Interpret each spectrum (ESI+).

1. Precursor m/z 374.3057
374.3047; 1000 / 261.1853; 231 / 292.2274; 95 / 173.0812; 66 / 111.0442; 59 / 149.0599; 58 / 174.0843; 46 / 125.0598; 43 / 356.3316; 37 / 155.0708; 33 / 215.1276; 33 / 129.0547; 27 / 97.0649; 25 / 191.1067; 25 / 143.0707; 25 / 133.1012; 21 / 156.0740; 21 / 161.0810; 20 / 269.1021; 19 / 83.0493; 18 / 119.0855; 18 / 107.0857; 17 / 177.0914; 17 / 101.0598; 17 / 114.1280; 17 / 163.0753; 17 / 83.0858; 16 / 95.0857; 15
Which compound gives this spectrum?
Best ion formula, uncertain: C24H40NO2+. Confidence 0.72. Retention time: 570 s.

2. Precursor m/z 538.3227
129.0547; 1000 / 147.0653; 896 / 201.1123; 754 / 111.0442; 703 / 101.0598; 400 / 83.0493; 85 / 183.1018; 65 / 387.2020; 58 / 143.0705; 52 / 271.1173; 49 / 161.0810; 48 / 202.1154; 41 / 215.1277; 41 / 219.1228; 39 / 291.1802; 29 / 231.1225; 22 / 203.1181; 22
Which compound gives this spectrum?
Peaks explained: 201.1123 C10H17O4+, 111.0442 C6H7O2+, 101.0598 C5H9O2+, 83.0493 C5H7O+. C25H48NO11+; most likely C25H44O11 as [M+NH4]+. No structure assigned. Confidence 0.88. Retention time: 511 s.

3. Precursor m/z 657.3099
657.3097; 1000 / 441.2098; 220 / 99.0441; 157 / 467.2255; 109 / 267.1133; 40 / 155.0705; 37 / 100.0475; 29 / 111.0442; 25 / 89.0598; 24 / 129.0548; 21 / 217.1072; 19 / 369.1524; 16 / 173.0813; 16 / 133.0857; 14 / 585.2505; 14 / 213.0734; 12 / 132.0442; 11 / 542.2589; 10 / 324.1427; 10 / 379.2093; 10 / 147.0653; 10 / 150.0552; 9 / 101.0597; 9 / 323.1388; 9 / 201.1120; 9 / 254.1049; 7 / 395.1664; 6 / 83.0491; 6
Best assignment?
C30H50NaO14+; most likely C30H50O14 as [M+Na]+. No structure assigned. Likely class: Carboxylic acids and derivatives. This ion alone may not settle the call. Confidence 0.85. Retention time: 525 s.

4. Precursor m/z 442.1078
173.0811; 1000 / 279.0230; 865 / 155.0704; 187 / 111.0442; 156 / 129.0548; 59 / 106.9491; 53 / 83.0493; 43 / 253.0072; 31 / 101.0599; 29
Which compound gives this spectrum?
Small ions: 173.0811 C8H13O4+, 155.0704 C8H11O3+, 111.0442 C6H7O2+. Tentative formulas, best first: C21H20N3O6S+ 0.09. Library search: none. Retention time: 504 s.

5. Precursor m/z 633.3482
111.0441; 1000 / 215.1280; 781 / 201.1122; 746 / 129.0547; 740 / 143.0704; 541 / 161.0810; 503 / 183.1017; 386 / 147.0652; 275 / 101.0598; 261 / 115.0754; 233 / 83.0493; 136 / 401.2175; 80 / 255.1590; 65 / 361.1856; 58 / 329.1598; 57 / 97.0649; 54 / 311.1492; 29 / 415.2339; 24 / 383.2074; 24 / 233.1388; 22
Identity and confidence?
C31H53O13+; most likely C31H52O13 as [M+H]+. No structure assigned. Confidence 0.88. Retention time: 597 s.

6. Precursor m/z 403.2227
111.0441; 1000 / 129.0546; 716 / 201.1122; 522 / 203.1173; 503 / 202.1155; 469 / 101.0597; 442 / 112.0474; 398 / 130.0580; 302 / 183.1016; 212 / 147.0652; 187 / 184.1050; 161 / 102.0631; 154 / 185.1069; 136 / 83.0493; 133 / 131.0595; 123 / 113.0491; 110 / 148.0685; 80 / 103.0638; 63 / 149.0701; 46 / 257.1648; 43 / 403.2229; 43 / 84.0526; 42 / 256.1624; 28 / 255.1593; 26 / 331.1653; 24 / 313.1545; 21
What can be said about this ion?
Probably not a sample metabolite as such: magnesium adduct ion, MgC16H35N4O4S+. Confidence 0.52. Retention time: 576 s.

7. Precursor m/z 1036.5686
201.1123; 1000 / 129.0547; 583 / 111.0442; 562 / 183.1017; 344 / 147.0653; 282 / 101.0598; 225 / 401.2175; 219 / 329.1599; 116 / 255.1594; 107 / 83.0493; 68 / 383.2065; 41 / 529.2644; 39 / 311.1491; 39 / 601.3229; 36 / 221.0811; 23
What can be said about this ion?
Peaks explained: 401.2175 C20H33O8+, 329.1599 C16H25O7+, 201.1123 C10H17O4+, 183.1017 C10H15O3+, 111.0442 C6H7O2+, 101.0598 C5H9O2+. C50H86NO21+; most likely C50H82O21 as [M+NH4]+. No structure assigned. Confidence 0.80. Retention time: 614 s.

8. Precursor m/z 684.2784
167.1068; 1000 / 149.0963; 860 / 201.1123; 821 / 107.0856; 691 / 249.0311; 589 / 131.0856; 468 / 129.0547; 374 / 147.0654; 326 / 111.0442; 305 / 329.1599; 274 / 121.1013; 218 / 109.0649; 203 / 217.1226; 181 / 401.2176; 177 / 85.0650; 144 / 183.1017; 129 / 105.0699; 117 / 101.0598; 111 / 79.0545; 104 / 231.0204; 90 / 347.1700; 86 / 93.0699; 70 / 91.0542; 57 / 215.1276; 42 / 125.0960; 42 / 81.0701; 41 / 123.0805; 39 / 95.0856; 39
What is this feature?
Small ions: 167.1068 C10H15O2+, 149.0963 C10H13O+, 131.0856 C10H11+, 121.1013 C9H13+, 111.0442 C6H7O2+, 109.0649 C7H9O+, 107.0856 C8H11+, 85.0650 C5H9O+. Tentative formulas, best first: C37H43NNaO10+ 0.24. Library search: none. Retention time: 615 s.

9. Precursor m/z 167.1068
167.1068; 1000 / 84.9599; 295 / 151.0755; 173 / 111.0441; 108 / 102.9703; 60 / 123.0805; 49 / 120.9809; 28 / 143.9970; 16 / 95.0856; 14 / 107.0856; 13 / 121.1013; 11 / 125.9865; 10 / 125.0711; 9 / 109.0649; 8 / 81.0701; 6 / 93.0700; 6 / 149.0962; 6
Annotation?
Neutral losses: C4H8 to 111.0441. C10H15O2+; most likely C10H14O2 as [M+H]+. No structure assigned. Retention time: 547 s.

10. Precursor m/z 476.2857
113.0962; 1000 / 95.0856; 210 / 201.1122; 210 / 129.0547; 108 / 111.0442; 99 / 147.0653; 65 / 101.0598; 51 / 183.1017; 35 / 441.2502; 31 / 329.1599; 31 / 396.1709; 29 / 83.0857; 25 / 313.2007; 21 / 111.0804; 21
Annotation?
C23H42NO9+; most likely C23H38O9 as [M+NH4]+. No structure assigned. Confidence 0.77. Retention time: 555 s.

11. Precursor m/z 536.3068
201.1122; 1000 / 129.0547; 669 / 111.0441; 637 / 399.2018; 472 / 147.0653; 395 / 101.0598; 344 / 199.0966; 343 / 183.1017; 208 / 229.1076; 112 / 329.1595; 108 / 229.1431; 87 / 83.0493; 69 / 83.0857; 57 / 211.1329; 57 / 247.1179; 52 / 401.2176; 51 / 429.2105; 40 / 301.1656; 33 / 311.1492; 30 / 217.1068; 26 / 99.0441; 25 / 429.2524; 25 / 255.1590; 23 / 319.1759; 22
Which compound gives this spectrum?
C25H46NO11+; most likely C25H42O11 as [M+NH4]+. No structure assigned. Confidence 0.87. Retention time: 544 s.

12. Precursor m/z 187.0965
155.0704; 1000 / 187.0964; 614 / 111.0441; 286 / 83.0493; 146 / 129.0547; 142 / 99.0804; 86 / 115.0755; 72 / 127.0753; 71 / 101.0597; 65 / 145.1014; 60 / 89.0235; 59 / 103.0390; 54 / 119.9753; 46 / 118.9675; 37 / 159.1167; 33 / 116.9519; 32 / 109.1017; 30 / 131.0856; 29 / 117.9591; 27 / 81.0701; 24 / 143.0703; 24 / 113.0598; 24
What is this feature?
Neutral losses: CH4O to 155.0704. C9H15O4+; most likely C9H14O4 as [M+H]+. No structure assigned. Confidence 0.74. Retention time: 568 s.

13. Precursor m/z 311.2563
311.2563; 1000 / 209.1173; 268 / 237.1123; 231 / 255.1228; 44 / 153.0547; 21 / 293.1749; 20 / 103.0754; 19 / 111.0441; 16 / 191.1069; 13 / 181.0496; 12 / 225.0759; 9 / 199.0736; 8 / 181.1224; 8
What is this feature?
Small ions: 111.0441 C6H7O2+, 103.0754 C5H11O2+. Formula: undetermined. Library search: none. Retention time: 564 s.

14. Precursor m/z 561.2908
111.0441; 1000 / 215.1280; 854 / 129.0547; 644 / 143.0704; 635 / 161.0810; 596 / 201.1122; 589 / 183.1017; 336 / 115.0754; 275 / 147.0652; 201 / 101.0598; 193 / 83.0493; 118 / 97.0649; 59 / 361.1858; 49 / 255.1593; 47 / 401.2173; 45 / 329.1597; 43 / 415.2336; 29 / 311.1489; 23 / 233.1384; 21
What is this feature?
C27H45O12+; most likely C27H44O12 as [M+H]+. No structure assigned. Confidence 0.83. Retention time: 584 s.

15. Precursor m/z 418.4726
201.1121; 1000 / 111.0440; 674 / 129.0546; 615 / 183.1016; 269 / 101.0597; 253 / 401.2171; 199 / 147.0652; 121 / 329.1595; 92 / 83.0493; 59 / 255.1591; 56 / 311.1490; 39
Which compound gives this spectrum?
Small ions: 111.0440 C6H7O2+, 101.0597 C5H9O2+, 83.0493 C5H7O+. Formula: undetermined. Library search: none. Retention time: 577 s.

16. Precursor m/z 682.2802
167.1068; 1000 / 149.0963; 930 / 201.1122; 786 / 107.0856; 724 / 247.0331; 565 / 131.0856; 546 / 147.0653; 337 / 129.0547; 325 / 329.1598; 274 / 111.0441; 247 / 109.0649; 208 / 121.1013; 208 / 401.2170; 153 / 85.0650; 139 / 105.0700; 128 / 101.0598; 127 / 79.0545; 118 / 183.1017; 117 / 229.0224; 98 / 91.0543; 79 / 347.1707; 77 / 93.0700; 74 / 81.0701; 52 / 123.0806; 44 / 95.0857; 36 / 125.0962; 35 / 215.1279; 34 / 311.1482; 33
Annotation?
Small ions: 167.1068 C10H15O2+, 149.0963 C10H13O+, 131.0856 C10H11+, 121.1013 C9H13+, 111.0441 C6H7O2+, 109.0649 C7H9O+, 107.0856 C8H11+, 85.0650 C5H9O+. Tentative formulas, best first: C35H44N3O9S+ 0.15. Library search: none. Retention time: 615 s.

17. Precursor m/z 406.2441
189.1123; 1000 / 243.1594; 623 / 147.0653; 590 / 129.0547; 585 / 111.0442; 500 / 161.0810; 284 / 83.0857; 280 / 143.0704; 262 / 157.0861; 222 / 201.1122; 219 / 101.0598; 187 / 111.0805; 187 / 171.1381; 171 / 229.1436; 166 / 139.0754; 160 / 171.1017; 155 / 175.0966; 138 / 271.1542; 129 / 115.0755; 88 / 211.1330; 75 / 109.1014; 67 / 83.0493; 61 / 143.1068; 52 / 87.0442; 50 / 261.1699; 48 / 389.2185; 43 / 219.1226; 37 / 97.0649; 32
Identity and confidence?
[M+NH4]+ of C19H32O8; a weak lead is 6-[7-(5-carboxypentanoyloxy)heptoxy]-6-oxohexanoic acid, O=C(O)CCCCC(=O)OCCCCCCCOC(=O)CCCCC(=O)O or something close to it. Likely class: Carboxylic acids and derivatives. Confidence 0.50. Retention time: 558 s.

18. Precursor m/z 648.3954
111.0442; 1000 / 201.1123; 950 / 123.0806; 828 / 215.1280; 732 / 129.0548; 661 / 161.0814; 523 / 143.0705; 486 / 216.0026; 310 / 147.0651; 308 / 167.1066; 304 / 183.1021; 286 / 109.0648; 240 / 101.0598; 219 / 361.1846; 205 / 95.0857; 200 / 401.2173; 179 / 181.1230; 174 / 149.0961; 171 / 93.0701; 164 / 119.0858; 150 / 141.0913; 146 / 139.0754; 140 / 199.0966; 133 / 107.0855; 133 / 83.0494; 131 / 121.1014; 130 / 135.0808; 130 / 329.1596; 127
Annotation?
C32H58NO12+; most likely C32H54O12 as [M+NH4]+. No structure assigned. Confidence 0.86. Retention time: 614 s.

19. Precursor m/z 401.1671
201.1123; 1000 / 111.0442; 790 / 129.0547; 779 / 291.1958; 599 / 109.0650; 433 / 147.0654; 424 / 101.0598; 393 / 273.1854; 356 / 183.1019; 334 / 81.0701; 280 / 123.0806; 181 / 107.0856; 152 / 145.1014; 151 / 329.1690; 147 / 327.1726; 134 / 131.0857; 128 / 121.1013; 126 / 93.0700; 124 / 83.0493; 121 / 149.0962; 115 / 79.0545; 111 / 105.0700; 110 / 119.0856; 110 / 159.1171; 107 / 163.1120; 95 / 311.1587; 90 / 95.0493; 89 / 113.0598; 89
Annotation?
Small ions: 145.1014 C11H13+, 131.0857 C10H11+, 123.0806 C8H11O+, 111.0442 C6H7O2+, 109.0650 C7H9O+, 107.0856 C8H11+, 101.0598 C5H9O2+, 81.0701 C6H9+. Tentative formulas, best first: C16H25N4O8+ 0.13. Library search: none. Retention time: 538 s.

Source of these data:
Source given for the study: environmental samples
Mass spectrometer: Q Exactive
Study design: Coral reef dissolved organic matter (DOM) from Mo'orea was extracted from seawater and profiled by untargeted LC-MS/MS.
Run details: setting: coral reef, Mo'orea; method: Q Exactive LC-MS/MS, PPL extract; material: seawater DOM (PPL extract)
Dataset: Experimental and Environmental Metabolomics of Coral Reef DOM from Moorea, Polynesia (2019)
